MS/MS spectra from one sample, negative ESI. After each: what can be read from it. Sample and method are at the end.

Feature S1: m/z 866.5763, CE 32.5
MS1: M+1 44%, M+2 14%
MAIN PEAKS:
792.5336 [C41H79NO11P-] 329.2332 255.2326 [C16H31O2-] 229.1451 211.1329 [C12H19O3-] 171.1017 [C9H15O3-] 92.0994 78.9575
OTHER PEAKS:
864.3875 721.4666 546.8297 224.0691 [C7H15NO5P-] 202.9612 97.9898 92.1045 76.8952
What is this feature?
A weak lead: PC 34:1;O3, C42H82NO11P, [M+CH3COO]-. Observed at 156 s.

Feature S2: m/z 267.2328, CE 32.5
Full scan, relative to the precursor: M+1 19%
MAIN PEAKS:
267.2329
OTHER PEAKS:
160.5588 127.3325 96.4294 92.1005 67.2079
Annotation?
Best ion formula, uncertain: C17H31O2-. A better scan would help confirm this. Observed at 158 s.

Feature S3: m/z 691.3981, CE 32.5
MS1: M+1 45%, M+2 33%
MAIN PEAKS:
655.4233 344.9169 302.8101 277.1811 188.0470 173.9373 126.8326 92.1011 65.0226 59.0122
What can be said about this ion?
Best ion formula, uncertain: C39H60ClO8-. A better scan would help confirm this. Much of the strong signal is not assigned to this ion. Observed at 157 s.

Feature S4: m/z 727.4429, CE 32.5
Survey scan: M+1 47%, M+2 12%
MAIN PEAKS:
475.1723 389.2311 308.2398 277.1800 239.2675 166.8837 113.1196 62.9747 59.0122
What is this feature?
Best ion formula, uncertain: C42H63O10-. Much of the strong signal is not assigned to this ion. Observed at 155 s.

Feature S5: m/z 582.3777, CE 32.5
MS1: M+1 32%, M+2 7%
MAIN PEAKS:
283.2641 [C18H35O2-]
OTHER PEAKS:
508.3437 242.0789 92.1012 59.0124
What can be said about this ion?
A weak lead: LPC 18:0, C26H54NO7P, [M+CH3COO]-. Observed at 152 s.

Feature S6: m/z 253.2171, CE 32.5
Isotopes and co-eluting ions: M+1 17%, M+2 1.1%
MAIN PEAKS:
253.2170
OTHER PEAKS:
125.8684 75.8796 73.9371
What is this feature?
The ion is C16H29O2-. Observed at 149 s.

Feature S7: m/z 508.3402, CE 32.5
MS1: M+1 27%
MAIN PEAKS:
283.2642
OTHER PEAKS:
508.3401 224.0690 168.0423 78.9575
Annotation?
Ion C25H51NO7P-, likely [M-H]- of C25H52NO7P; structure open. Observed at 155 s.

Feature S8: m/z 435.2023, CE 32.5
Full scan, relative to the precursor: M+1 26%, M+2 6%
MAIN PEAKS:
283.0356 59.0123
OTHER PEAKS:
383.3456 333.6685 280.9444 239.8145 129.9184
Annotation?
The ion is C23H31O8-. A better scan would help confirm this. Much of the strong signal is not assigned to this ion. Observed at 153 s.

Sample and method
Species: Homo sapiens
Instrument: Thermo Q Exactive Orbitrap
Extract: MeOH:MeCN:H2O (5:3:2)
Material: cultured CD34+-derived reticulocytes
Method: lipidomics, negative mode
Data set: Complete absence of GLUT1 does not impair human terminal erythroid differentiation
